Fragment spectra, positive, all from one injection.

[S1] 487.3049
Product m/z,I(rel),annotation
409.273,100,C27H37O3+ (C2H6O3 lost)
313.216,88,C21H29O2+
487.306,53,precursor
341.211,42,C22H29O3+
219.174,30,C15H23O+
469.297,26,
391.263,25,C27H35O2+ (C2H8O4 lost)
273.076,24,C15H13O5+
107.084,19,
427.284,18,C27H39O4+ (C2H4O2 lost)
410.277,15,
201.164,15,C15H21+
295.204,13,
203.143,13,C14H19O+
291.086,11,C15H15O6+
123.078,10,
390.070,10,
314.219,9,
ID: Ion C29H43O6+, likely [M+H]+ of C29H42O6; structure open. Estimated probability 0.81. Retention 308 s.

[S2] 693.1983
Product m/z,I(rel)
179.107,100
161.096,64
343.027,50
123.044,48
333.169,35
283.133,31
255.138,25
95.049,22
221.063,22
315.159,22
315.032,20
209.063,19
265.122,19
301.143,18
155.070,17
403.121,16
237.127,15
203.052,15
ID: Fragments with one fitting formula: 155.070 C8H11O3+, 123.044 C7H7O2+, 95.049 C6H7O+. Tentative formulas, best first: C30H38NaO17+ 0.14. Retention 310 s.

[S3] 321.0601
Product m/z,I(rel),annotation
231.065,100,C13H11O4+ (C2H2O4 lost)
277.070,41,C14H13O6+ (CO2 lost)
321.062,41,precursor
303.054,24,
171.138,18,
219.065,12,C12H11O4+
163.112,10,
204.078,9,
303.159,9,
229.049,8,C13H9O4+ (C2H4O4 lost)
233.081,8,C13H13O4+ (C2O4 lost)
203.070,7,C12H11O3+
285.149,7,
232.068,7,
275.056,6,
267.138,6,
145.101,6,
175.075,6,C11H11O2+
ID: [M+H]+ of C15H12O8; a weak lead is alternarian acid, COc1cc(O)c(C(=O)O)c(-c2c(C)cc(C(=O)O)oc2=O)c1 or something close to it. Estimated probability 0.54. Retention 311 s.
Structure candidates for C15H12O8 [M+H]+, most likely first: 0.10 alternarian acid, COc1cc(O)c(C(=O)O)c(-c2c(C)cc(C(=O)O)oc2=O)c1 | 0.05 Alternatain B, COc1cc(O)c(C(=O)O)c(-c2cc(=O)oc(C(=O)O)c2C)c1 | 0.85 none of these

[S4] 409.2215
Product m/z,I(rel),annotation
391.099,100,
85.028,69,C4H5O2+
109.101,36,C8H13+
119.085,36,C9H11+
145.101,29,C11H13+
391.262,27,
95.086,26,C7H11+
69.070,26,C5H9+
229.159,26,C16H21O+
107.085,25,C8H11+
267.174,24,C19H23O+
159.117,24,C12H15+
129.055,23,C6H9O3+
147.117,23,C11H15+
133.101,22,C10H13+
221.153,22,C14H21O2+
313.180,21,C20H25O3+ (C2H8O4 lost)
341.174,21,C21H25O4+ (CH8O3 lost)
ID: Ion C22H33O7+, likely [M+H]+ of C22H32O7; structure open. Estimated probability 0.85. Retention 302 s.

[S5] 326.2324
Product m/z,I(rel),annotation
116.071,100,
309.184,84,
70.065,77,
145.101,72,C11H13+
187.148,58,
81.070,55,C6H9+
308.186,53,
95.085,44,C7H11+
107.085,43,C8H11+
62.060,40,
119.085,34,C9H11+
147.117,34,C11H15+
109.065,33,C7H9O+
93.070,32,C7H9+
133.101,32,C10H13+
185.133,30,
109.101,30,C8H13+
159.117,29,C12H15+
ID: Ion formula probably C18H32NO4+. Estimated probability 0.77. Retention 308 s.

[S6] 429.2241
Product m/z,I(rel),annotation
429.224,100,precursor
247.167,76,C14H24NaO2+
205.047,15,C9H10NaO4+
248.170,7,
411.288,7,
287.200,5,C19H27O2+
269.190,3,C19H25O+
85.065,3,C5H9O+
411.214,3,
341.208,2,
113.060,2,
393.278,2,
271.167,2,
251.180,2,
410.275,2,
95.085,2,
412.290,1,
159.117,1,
ID: Ion formula probably C23H34NaO6+. Estimated probability 0.71. Retention 298 s.

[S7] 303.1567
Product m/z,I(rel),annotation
303.157,100,precursor
113.060,32,C6H9O2+
231.065,11,
259.167,8,C15H24NaO2+ (CO2 lost)
159.117,5,C12H15+
145.101,4,C11H13+
285.068,4,
257.044,4,
257.081,2,
262.079,2,
285.148,2,
261.076,2,
147.117,1,C11H15+
69.034,1,
285.185,1,
275.036,1,
123.044,1,
232.068,1,
ID: Ion C16H24NaO4+, likely [M+Na]+ of C16H24O4; structure open. A better scan would help confirm this. Estimated probability 0.81. Retention 307 s.

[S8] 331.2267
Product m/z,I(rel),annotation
109.101,100,C8H13+
303.065,84,
331.226,81,precursor
313.215,52,C21H29O2+ (H2O lost)
141.055,44,C7H9O3+
95.049,42,C6H7O+
123.044,42,C7H7O2+
135.117,38,C10H15+
191.179,37,C14H23+
295.205,34,C21H27O+ (2 H2O lost)
95.085,32,C7H11+
121.101,32,
107.085,26,C8H11+
81.070,26,C6H9+
189.164,26,C14H21+
221.116,20,C13H17O3+
69.070,17,C5H9+
93.070,16,C7H9+
ID: Ion C21H31O3+, likely [M+H]+ of C21H30O3; structure open. Estimated probability 0.88. Retention 307 s.

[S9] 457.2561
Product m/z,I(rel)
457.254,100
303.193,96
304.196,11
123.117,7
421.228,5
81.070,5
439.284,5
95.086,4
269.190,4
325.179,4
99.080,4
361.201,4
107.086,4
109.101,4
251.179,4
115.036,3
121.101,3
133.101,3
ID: Fragments with one fitting formula: 123.117 C9H15+, 81.070 C6H9+. Retention 314 s.

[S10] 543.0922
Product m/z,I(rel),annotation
245.044,100,C13H9O5+
203.034,52,C11H7O4+
325.034,27,C17H9O7+
298.047,12,C16H10O6+•
297.039,12,C16H9O6+
455.075,11,C26H15O8+ (C3H4O3 lost)
543.092,11,precursor
175.039,9,C10H7O3+
246.048,6,
525.081,6,C29H17O10+ (H2O lost)
515.097,6,C28H19O10+ (CO lost)
497.087,6,C28H17O9+ (CH2O2 lost)
483.070,6,C27H15O9+ (C2H4O2 lost)
299.054,6,C16H11O6+
473.086,5,C26H17O9+ (C3H2O2 lost)
279.028,4,
507.070,4,
469.093,3,
ID: Ion C29H19O11+, likely [M+H]+ of C29H18O11; structure open. Estimated probability 0.89. Retention 303 s.

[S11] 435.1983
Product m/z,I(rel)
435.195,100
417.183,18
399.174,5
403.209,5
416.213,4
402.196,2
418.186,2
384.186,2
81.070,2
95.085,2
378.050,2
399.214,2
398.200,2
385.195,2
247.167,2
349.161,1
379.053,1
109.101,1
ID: Fragments with one fitting formula: 109.101 C8H13+, 95.085 C7H11+, 81.070 C6H9+. Retention 301 s.

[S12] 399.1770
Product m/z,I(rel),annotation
399.177,100,precursor
245.151,40,C14H22NaO2+
297.159,5,
325.153,5,
119.086,4,C9H11+
109.101,4,C8H13+
95.085,4,C7H11+
81.070,4,C6H9+
345.205,4,
381.165,3,
107.086,3,C8H11+
358.129,3,
133.101,3,C10H13+
193.047,3,C8H10NaO4+
246.154,3,
187.148,3,C14H19+
229.158,3,
121.101,3,
ID: Ion formula probably C21H28NaO6+. A better scan would help confirm this. Estimated probability 0.82. Retention 308 s.

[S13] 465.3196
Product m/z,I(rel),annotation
465.319,100,precursor
85.065,92,C5H9O+
113.060,80,C6H9O2+
269.190,78,
287.200,73,C19H27O2+
447.309,73,
429.299,66,C27H41O4+ (2 H2O lost)
447.198,62,
415.172,61,
411.288,53,C27H39O3+ (3 H2O lost)
251.179,36,C19H23+
433.222,33,
299.236,32,C21H31O+
393.278,29,C27H37O2+ (H8O4 lost)
143.107,27,C8H15O2+
281.226,25,
67.054,20,C5H7+
446.297,18,
ID: Ion formula probably C27H45O6+. Another ion of the same compound would help confirm this. Estimated probability 0.61. Retention 297 s.

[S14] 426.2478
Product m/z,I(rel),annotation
409.273,100,
267.174,64,C19H23O+
85.065,60,C5H9O+
109.101,41,C8H13+
145.101,39,C11H13+
341.174,38,C21H25O4+ (CH11NO3 lost)
113.060,38,C6H9O2+
345.206,37,C21H29O4+ (CH7NO3 lost)
407.256,35,
173.132,34,C13H17+
85.028,34,C4H5O2+
313.178,34,
265.159,34,C19H21O+
95.085,32,C7H11+
283.169,31,C19H23O2+
359.185,29,C21H27O5+ (CH9NO2 lost)
287.162,27,
123.080,24,C8H11O+
ID: Ion formula probably C22H36NO7+. Another ion of the same compound would help confirm this. Estimated probability 0.66. Retention 313 s.

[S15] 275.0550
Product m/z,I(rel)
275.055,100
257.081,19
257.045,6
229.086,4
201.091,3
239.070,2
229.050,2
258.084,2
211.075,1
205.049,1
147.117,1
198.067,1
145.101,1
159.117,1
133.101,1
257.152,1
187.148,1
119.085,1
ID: Ion formula probably C14H11O6+. Retention 308 s.

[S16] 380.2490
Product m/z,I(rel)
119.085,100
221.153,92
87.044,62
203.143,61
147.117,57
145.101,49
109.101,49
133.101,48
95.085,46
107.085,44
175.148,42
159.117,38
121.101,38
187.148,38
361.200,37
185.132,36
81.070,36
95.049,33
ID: Fragments with one fitting formula: 159.117 C12H15+, 147.117 C11H15+, 145.101 C11H13+, 133.101 C10H13+, 119.085 C9H11+, 109.101 C8H13+, 107.085 C8H11+, 95.085 C7H11+, 95.049 C6H7O+, 87.044 C4H7O2+, 81.070 C6H9+. Retention 305 s.

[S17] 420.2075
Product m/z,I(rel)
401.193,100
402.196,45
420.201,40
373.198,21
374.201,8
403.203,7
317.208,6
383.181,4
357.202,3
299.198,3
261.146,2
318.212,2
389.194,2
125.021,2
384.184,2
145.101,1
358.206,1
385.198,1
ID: Ion C21H32NaO7+, likely [M+Na]+ of C21H32O7; structure open. What was isolated is the M+1 isotope of that ion. Estimated probability 0.91. Retention 301 s.

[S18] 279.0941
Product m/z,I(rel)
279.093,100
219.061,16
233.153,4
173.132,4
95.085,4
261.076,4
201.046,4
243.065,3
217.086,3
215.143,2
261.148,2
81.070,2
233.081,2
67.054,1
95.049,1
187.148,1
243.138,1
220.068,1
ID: Ion formula probably C18H16OP+. A better scan would help confirm this. Retention 299 s.

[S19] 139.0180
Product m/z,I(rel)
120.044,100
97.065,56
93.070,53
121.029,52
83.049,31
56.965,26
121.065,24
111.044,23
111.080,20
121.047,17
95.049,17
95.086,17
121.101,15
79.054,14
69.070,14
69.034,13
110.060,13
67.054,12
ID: Reads as calcium adduct ion (CaC4H7N2O+). A better scan would help confirm this. Estimated probability 0.77. Retention 302 s.

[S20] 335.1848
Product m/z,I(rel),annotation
335.184,100,precursor
163.112,97,C11H15O+
291.056,72,
267.138,65,C18H19O2+ (CH8O3 lost)
195.138,64,C12H19O2+
123.044,60,C7H7O2+
285.148,53,C18H21O3+ (CH6O2 lost)
121.101,46,
317.174,42,C19H25O4+ (H2O lost)
307.087,37,
161.096,36,C11H13O+
257.081,31,
303.159,29,C18H23O4+ (CH4O lost)
239.143,28,C17H19O+ (C2H8O4 lost)
145.101,28,C11H13+
257.153,27,C17H21O2+ (C2H6O3 lost)
299.164,25,C19H23O3+ (2 H2O lost)
119.085,25,C9H11+
ID: Ion C19H27O5+, likely [M+H]+ of C19H26O5; structure open. Estimated probability 0.90. Retention 313 s.
Structure candidates for C19H26O5 [M+H]+, most likely first: 0.17 Methyl nortricycloalternarate, COC(=O)CCC(C)C1=CCC2(C)OC3=C(CC12)C(=O)CCC3O | 0.03 COC(=O)CCC(C)C1=CCC2(C)OC3=C(CC12)C(=O)C(O)CC3 (in silico) | 0.80 none of these

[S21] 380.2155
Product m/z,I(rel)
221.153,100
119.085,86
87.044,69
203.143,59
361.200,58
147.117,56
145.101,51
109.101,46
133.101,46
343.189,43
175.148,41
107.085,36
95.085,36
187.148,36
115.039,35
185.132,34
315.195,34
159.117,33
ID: Ion formula probably C21H31O6+. What was isolated is the M+1 isotope of that ion. Estimated probability 0.83. Retention 306 s.

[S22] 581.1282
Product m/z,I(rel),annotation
243.065,100,C14H11O4+
271.060,41,C15H11O5+
275.055,35,C14H11O6+
293.066,24,C14H13O7+
167.081,21,
273.075,14,C15H13O5+
245.044,12,C13H9O5+
261.076,11,C14H13O5+
247.060,10,C13H11O5+
257.044,9,C14H9O5+
231.065,9,C13H11O4+
244.069,8,
501.117,8,C28H21O9+ (CH4O4 lost)
272.065,7,
249.039,7,C12H9O6+
217.049,7,C12H9O4+
545.107,6,C29H21O11+ (2 H2O lost)
219.065,6,C12H11O4+
ID: Ion formula probably C29H25O13+. Estimated probability 0.81. Retention 296 s.

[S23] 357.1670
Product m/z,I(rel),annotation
357.167,100,precursor
217.120,77,C12H18NaO2+
163.036,16,C7H8NaO3+
340.063,10,
298.180,7,
218.123,6,
62.060,4,
137.060,3,
81.070,2,
280.169,2,
95.085,2,
109.065,2,
238.180,2,
145.101,1,
107.085,1,
109.101,1,
339.201,1,
262.158,1,
ID: Ion C19H26NaO5+, likely [M+Na]+ of C19H26O5; structure open. Estimated probability 0.86. Retention 311 s.

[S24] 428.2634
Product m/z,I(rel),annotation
289.177,100,
411.289,53,
221.153,52,C14H21O2+
287.162,36,
409.273,33,
85.065,29,C5H9O+
267.174,28,C19H23O+
229.158,25,C16H21O+
119.085,20,C9H11+
85.028,20,C4H5O2+
113.060,19,C6H9O2+
95.085,19,C7H11+
269.190,19,C19H25O+
288.165,19,
343.190,18,C21H27O4+ (CH11NO3 lost)
410.102,18,
231.174,18,C16H23O+
285.184,16,C19H25O2+
ID: Ion C22H38NO7+, likely [M+NH4]+ of C22H34O7; structure open. A better scan would help confirm this. Estimated probability 0.89. Retention 309 s.

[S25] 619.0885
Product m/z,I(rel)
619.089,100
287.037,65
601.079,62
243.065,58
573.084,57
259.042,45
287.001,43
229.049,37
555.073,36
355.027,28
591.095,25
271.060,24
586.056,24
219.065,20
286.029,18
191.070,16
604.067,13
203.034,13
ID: Mass differences fit H2O to 601.079, CO to 591.095, CH2O2 to 573.084, CH2O2 + H2O to 555.073. Tentative formulas, best first: C25H24NaO17+ 0.34. Retention 303 s.

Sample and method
Sample origin: Alternaria
MS platform: Q Exactive
Time: 3 weeks
Extract: ethyl acetate
Material: fungal culture extract
Method: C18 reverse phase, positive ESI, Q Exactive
Project: Chemical and Genetic Fungal Diversity
Accession: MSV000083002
